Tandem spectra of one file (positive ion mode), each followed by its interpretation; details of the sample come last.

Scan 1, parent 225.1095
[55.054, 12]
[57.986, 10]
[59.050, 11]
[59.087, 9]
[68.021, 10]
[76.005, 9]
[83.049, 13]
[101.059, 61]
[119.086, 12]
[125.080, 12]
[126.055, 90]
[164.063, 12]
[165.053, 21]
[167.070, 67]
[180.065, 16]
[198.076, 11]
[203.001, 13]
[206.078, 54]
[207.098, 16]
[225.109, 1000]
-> Small ions: 101.059 C5H9O2+, 83.049 C5H7O+, 59.050 C3H7O+, 55.054 C4H7+. It comes off at 0.6 min.

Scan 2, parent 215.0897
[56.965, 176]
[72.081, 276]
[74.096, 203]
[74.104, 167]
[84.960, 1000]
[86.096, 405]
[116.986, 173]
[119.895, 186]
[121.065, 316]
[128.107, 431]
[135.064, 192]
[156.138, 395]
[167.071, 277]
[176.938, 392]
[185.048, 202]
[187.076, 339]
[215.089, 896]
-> Small ions: 121.065 C8H9O+, 72.081 C4H10N+. It comes off at 0.7 min.

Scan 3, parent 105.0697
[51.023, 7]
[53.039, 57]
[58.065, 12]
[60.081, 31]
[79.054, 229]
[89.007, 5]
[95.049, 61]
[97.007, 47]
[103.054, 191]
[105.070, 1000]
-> Ion formula C8H9+; adduct and structure open. It comes off at 0.7 min.

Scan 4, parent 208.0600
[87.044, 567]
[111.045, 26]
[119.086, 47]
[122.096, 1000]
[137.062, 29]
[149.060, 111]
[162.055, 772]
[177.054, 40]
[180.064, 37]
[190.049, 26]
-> C10H10NO4+; most likely C10H9NO4 as [M+H]+. No structure assigned. It comes off at 0.6 min.
Peak formulas, by exact mass: 87.044: C4H7O2+; 149.060: C9H9O2+; 162.055: C9H8NO2+
Ranked candidates for C10H9NO4 [M+H]+: 2-(5,6-dihydroxy-1H-indol-3-yl)acetic acid, O=C(O)Cc1c[nH]c2cc(O)c(O)cc12: 4%; JS-1, O=C(O)C1Cc2cc(O)c(O)cc2C=N1: 3%; 6,7-dihydro-5H-[1,3]dioxolo[4,5-f]indole-6-carboxylic acid, O=C(O)C1Cc2cc3c(cc2N1)OCO3: 3%; something else: 90%

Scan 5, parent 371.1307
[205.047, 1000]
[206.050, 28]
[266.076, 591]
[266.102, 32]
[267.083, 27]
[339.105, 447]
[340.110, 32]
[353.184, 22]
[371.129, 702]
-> Formula candidates: C15H24NaO9+ (score 0.53, explains 74%). Top candidate: [M+Na]+ of C15H24O9. If C15H24NaO9+: fragments: 339.105 C14H20NaO8+, 205.047 C9H10NaO4+. Mass differences fit CH4O to 339.105. It comes off at 0.5 min.

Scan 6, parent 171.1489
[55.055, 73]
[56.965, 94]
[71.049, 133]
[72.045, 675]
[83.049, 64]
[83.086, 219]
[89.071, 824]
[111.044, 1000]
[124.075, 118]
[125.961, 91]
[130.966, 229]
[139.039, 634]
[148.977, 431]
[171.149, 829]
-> Ion formula C9H19N2O+; adduct and structure open. It comes off at 0.7 min.

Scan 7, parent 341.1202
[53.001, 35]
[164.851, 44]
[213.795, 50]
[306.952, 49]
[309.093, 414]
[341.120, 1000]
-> Tentative composition C14H22NaO8+. It comes off at 0.4 min.
Peak formulas, by exact mass: 53.001: C3HO+; 309.093: C13H18NaO7+; 341.120: C14H22NaO8+ (precursor)
Ranked candidates for C14H22O8 [M+Na]+: tetramethyl 2-propan-2-ylpropane-1,1,3,3-tetracarboxylate, COC(=O)C(C(=O)OC)C(C(C)C)C(C(=O)OC)C(=O)OC: 8%; tetramethyl hexane-1,1,6,6-tetracarboxylate, COC(=O)C(CCCCC(C(=O)OC)C(=O)OC)C(=O)OC: 3%; something else: 89%

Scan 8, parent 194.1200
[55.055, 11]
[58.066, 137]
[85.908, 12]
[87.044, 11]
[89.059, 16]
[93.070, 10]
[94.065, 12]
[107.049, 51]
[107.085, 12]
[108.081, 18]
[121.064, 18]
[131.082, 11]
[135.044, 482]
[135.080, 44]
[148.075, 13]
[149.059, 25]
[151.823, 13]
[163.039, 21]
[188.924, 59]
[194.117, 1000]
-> C11H16NO2+; most likely C11H15NO2 as [M+H]+. No structure assigned. It comes off at 0.6 min.
Peak formulas, by exact mass: 58.066: C3H8N+; 107.049: C7H7O+; 135.044: C8H7O2+; 135.080: C9H11O+; 149.059: C9H9O2+; 194.117: C11H16NO2+ (precursor)
Ranked candidates for C11H15NO2 [M+H]+: Butyl 4-aminobenzoate, CCCCOC(=O)c1ccc(N)cc1: 29%; pentyl pyridine-4-carboxylate, CCCCCOC(=O)c1ccncc1: 7%; something else: 64%

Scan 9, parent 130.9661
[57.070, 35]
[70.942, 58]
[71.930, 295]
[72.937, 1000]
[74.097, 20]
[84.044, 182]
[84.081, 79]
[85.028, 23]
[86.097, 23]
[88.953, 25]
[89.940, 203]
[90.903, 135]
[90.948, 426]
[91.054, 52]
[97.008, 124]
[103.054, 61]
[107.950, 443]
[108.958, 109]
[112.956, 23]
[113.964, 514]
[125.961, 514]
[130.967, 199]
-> Reads as inorganic or metal-containing ion. It comes off at 0.6 min.

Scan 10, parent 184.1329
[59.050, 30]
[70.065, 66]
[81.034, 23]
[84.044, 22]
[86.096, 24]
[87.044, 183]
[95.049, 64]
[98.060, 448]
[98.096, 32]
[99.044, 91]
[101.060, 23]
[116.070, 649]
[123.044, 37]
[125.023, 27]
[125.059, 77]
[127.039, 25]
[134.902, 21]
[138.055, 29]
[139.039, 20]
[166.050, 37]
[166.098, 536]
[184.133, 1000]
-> C10H18NO2+; most likely C10H17NO2 as [M+H]+. No structure assigned. It comes off at 0.5 min.
Peak formulas, by exact mass: 59.050: C3H7O+; 70.065: C4H8N+; 87.044: C4H7O2+; 95.049: C6H7O+; 98.060: C5H8NO+; 98.096: C6H12N+; 99.044: C5H7O2+; 116.070: C5H10NO2+; 125.059: C7H9O2+; 184.133: C10H18NO2+ (precursor)

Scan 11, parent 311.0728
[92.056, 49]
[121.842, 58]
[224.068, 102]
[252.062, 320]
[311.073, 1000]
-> Tentatively Cc1occc(=O)c1OC1OC(CO)C(O)C(O)C1O or a related isomer (C12H16O8, [M+Na]+). This scan alone may not settle the call. It comes off at 0.6 min.
Peak formulas, by exact mass: 224.068: C11H12O5+•; 252.062: C12H12O6+•; 311.073: C12H16NaO8+ (precursor)
Ranked candidates for C12H16O8 [M+Na]+: Cc1occc(=O)c1OC1OC(CO)C(O)C(O)C1O: 30%; Glucosylisomaltol, CC(=O)c1occc1OC1OC(CO)C(O)C(O)C1O: 8%; 4-(beta-d-glucopyranosyloxy)-6-methyl-2h-pyran-2-one, Cc1cc(OC2OC(CO)C(O)C(O)C2O)cc(=O)o1: 6%; something else: 56%

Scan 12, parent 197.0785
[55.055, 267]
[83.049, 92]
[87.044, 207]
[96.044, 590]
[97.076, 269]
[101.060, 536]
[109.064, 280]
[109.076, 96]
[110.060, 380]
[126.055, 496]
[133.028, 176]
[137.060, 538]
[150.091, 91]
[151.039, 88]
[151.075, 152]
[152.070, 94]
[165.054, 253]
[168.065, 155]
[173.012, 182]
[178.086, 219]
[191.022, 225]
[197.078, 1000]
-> Small ions: 168.065 C8H10NO3+, 152.070 C8H10NO2+, 126.055 C6H8NO2+, 101.060 C5H9O2+, 87.044 C4H7O2+, 83.049 C5H7O+. It comes off at 0.5 min.

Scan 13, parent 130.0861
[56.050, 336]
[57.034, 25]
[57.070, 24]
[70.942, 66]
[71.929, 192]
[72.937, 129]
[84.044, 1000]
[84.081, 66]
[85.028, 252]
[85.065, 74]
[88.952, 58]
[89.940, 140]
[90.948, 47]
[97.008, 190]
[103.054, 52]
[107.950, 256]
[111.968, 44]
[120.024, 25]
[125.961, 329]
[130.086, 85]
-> C6H12NO2+; most likely C6H11NO2 as [M+H]+. No structure assigned. It comes off at 0.6 min.
Peak formulas, by exact mass: 56.050: C3H6N+; 84.044: C4H6NO+; 84.081: C5H10N+; 85.028: C4H5O2+; 85.065: C5H9O+; 130.086: C6H12NO2+ (precursor)

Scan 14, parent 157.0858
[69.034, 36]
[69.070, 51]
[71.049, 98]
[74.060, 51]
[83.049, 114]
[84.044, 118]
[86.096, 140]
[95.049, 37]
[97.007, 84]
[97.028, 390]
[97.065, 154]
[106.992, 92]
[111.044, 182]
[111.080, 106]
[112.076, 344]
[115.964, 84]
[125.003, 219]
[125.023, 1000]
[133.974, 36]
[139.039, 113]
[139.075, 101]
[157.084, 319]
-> Mass differences fit H2O to 139.075, CH2O2 to 111.080, C2H6O to 111.044, C2H4O2 to 97.065. Small ions: 139.075 C8H11O2+, 112.076 C6H10NO+, 111.080 C7H11O+, 111.044 C6H7O2+, 97.065 C6H9O+, 97.028 C5H5O2+, 84.044 C4H6NO+, 83.049 C5H7O+, 71.049 C4H7O+, 69.070 C5H9+. It comes off at 0.5 min.

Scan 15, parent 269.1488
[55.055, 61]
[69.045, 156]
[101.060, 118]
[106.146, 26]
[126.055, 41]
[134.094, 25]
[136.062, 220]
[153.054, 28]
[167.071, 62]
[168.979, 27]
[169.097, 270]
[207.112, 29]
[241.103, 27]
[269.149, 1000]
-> Tentative composition C13H21N2O4+. This scan alone may not settle the call. It comes off at 0.5 min.
Peak formulas, by exact mass: 55.055: C4H7+; 69.045: C3H5N2+; 101.060: C5H9O2+; 126.055: C6H8NO2+; 153.054: C8H9O3+; 167.071: C9H11O3+; 169.097: C8H13N2O2+; 207.112: C11H15N2O2+; 269.149: C13H21N2O4+ (precursor)

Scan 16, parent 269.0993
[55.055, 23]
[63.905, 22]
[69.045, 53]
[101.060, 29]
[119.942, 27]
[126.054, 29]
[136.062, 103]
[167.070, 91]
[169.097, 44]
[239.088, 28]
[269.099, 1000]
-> Tentative composition C11H18NaO6+. This ion alone may not settle the call. It comes off at 0.6 min.

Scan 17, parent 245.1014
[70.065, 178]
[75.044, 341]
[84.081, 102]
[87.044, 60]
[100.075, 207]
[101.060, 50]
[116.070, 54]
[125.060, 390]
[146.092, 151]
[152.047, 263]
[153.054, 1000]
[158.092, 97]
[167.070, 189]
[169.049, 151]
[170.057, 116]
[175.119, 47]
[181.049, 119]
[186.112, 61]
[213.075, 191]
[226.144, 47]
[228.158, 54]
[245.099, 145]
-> Mass differences fit CH4O to 213.075. Small ions: 169.049 C8H9O4+, 153.054 C8H9O3+, 125.060 C7H9O2+, 116.070 C5H10NO2+, 101.060 C5H9O2+, 100.075 C5H10NO+, 87.044 C4H7O2+, 84.081 C5H10N+, 75.044 C3H7O2+, 70.065 C4H8N+. It comes off at 0.4 min.

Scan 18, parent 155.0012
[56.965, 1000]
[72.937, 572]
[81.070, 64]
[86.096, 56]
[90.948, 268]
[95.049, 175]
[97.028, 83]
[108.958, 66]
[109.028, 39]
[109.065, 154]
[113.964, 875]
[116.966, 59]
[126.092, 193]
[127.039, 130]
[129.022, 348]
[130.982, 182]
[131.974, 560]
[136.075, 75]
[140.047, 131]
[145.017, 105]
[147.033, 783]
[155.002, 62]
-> Probably not a sample metabolite as such: calcium adduct ion, CaC5H7O3+. It comes off at 0.5 min.

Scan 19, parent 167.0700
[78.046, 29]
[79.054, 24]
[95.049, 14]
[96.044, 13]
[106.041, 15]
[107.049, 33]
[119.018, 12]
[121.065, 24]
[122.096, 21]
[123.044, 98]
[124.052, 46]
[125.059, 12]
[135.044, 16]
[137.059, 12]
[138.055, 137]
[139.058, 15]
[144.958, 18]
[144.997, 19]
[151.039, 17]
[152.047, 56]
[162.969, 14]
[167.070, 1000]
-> C9H11O3+; most likely C9H10O3 as [M+H]+. No structure assigned. It comes off at 0.4 min.
Peak formulas, by exact mass: 78.046: C6H6+•; 79.054: C6H7+; 95.049: C6H7O+; 106.041: C7H6O+•; 107.049: C7H7O+; 121.065: C8H9O+; 123.044: C7H7O2+; 124.052: C7H8O2+•; 125.059: C7H9O2+; 135.044: C8H7O2+; 137.059: C8H9O2+; 151.039: C8H7O3+; 152.047: C8H8O3+•; 167.070: C9H11O3+ (precursor)

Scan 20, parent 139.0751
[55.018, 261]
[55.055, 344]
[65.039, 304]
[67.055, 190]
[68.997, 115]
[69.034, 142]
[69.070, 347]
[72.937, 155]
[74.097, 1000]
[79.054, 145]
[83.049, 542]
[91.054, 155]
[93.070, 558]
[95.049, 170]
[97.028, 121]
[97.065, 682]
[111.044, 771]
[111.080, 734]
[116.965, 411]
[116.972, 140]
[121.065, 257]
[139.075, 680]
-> Ion formula C8H11O2+; adduct and structure open. It comes off at 0.5 min.
Peak formulas, by exact mass: 55.018: C3H3O+; 55.055: C4H7+; 65.039: C5H5+; 67.055: C5H7+; 68.997: C3HO2+; 69.034: C4H5O+; 69.070: C5H9+; 79.054: C6H7+; 83.049: C5H7O+; 91.054: C7H7+; 93.070: C7H9+; 95.049: C6H7O+; 97.028: C5H5O2+; 97.065: C6H9O+; 111.044: C6H7O2+; 111.080: C7H11O+; 121.065: C8H9O+; 139.075: C8H11O2+ (precursor)

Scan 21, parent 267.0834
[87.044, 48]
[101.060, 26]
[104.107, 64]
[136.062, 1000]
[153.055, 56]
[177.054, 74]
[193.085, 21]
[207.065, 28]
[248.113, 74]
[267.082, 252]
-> Tentative composition C11H16NaO6+. This ion alone may not settle the call. Some main peaks are unassigned, so the spectrum may be mixed. It comes off at 0.4 min.

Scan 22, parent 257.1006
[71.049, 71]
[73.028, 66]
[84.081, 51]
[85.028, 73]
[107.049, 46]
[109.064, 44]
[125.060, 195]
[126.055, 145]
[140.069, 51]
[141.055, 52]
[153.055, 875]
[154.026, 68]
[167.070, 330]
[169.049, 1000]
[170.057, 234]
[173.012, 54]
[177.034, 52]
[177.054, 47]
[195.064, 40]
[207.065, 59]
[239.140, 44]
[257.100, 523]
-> Formula candidates: C12H17O6+ (score 0.22, explains 76%). Mass differences fit C5H8O4 to 125.060. Small ions: 169.049 C8H9O4+, 167.070 C9H11O3+, 153.055 C8H9O3+, 141.055 C7H9O3+, 126.055 C6H8NO2+, 125.060 C7H9O2+, 85.028 C4H5O2+, 84.081 C5H10N+, 73.028 C3H5O2+, 71.049 C4H7O+. It comes off at 0.5 min.

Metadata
Organism or sample type: Homo sapiens
Instrument: Q Exactive
Treatment: baseline (normal sleep)
Time: visit 1
Extract: ethanol-water (9:1)
Material: stool
Method: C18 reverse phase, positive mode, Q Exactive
Project: ONR Primary - Stool
